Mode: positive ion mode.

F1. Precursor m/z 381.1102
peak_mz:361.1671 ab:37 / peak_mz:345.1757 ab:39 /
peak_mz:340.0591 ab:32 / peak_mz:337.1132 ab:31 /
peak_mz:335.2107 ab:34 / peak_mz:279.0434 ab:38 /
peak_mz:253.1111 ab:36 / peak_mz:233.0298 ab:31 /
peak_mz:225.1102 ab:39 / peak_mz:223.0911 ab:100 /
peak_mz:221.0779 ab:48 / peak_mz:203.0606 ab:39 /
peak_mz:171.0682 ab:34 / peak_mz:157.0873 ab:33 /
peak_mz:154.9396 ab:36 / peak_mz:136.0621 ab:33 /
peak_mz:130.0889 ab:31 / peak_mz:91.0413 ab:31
Ion formula probably C20H22KO5+. This ion alone may not settle the call. Some main peaks are unassigned, so the spectrum may be mixed. Eluted at 46 s.

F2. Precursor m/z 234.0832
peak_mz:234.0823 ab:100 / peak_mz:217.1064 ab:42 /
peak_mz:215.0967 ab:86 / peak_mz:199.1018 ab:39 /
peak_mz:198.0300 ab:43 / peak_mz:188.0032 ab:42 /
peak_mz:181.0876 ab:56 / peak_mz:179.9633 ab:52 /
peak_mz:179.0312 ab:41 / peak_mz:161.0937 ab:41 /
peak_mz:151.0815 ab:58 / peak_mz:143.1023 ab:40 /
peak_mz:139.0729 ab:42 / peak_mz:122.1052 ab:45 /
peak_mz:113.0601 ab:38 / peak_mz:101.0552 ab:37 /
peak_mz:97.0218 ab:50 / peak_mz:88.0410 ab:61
Not annotated. Eluted at 71 s.

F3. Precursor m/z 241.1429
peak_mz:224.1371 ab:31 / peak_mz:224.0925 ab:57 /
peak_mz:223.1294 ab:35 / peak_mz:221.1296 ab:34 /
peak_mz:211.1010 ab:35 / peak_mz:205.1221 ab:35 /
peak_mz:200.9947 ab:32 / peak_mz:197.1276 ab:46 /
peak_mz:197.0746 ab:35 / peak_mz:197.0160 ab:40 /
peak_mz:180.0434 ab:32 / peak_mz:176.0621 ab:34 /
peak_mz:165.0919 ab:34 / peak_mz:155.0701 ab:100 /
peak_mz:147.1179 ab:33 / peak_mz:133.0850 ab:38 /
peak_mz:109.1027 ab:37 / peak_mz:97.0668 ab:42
Precursor loses 2 H2O to 205.1221. Small ions: 165.0919 C10H13O2+. Eluted at 111 s.

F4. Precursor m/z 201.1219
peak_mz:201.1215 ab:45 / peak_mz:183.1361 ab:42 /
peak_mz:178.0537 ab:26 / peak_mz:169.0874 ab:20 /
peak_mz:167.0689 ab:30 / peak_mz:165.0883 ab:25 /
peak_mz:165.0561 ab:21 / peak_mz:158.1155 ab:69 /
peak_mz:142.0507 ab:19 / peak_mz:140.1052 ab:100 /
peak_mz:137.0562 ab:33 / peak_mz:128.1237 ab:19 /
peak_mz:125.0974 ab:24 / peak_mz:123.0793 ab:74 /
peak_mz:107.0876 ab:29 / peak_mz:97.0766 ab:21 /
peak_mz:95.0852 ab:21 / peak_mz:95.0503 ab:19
Precursor loses HNCO to 158.1155. Small ions: 97.0766 C5H9N2+, 95.0852 C7H11+. Eluted at 131 s.

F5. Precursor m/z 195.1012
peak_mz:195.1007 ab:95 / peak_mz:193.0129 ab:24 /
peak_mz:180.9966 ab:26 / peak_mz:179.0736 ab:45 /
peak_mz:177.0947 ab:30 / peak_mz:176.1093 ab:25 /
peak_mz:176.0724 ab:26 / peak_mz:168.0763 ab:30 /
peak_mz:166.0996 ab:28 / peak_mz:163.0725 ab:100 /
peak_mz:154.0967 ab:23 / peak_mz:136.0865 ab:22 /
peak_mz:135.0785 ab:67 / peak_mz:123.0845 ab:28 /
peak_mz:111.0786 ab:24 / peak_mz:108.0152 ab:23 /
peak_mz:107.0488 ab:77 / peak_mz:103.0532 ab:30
Ion formula probably C11H15O3+. Some main peaks are unassigned, so the spectrum may be mixed. Eluted at 143 s.

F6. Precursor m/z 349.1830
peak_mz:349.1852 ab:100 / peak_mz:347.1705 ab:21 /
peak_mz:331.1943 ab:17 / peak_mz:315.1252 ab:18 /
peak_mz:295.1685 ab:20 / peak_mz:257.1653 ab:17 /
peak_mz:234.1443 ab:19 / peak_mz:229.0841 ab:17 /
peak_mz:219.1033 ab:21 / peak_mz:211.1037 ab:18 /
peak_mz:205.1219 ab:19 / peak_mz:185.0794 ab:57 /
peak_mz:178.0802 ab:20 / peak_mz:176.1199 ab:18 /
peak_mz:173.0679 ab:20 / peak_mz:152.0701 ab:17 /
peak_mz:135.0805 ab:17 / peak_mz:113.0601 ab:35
Ion formula probably C14H30NaO8+. This ion alone may not settle the call. Eluted at 144 s.

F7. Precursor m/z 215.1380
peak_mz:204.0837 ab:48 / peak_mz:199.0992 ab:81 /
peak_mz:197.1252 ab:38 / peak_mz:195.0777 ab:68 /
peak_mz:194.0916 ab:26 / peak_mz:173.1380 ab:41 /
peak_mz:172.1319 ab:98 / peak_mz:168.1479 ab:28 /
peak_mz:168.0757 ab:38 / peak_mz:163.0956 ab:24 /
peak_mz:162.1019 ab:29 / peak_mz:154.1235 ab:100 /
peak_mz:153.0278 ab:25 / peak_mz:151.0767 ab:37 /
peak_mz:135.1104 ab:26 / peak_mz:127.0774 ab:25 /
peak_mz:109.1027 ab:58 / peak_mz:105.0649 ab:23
Ion formula probably C10H19N2O3+. This scan alone may not settle the call. Some main peaks are unassigned, so the spectrum may be mixed. Eluted at 161 s.

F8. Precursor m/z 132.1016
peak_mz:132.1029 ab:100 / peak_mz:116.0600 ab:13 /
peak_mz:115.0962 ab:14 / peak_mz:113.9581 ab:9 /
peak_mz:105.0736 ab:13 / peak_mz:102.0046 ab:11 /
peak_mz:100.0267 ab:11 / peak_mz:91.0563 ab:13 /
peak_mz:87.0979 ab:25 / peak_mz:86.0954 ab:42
Ion formula probably C6H14NO2+. Eluted at 170 s.

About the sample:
Sample origin: Homo sapiens
Mass spectrometer: maXis
Preparation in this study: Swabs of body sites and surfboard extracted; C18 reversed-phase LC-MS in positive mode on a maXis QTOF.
Sample: material: skin swab: Chest; method: C18 reversed phase, positive mode, maXis
Title: Surferbiome Ireland
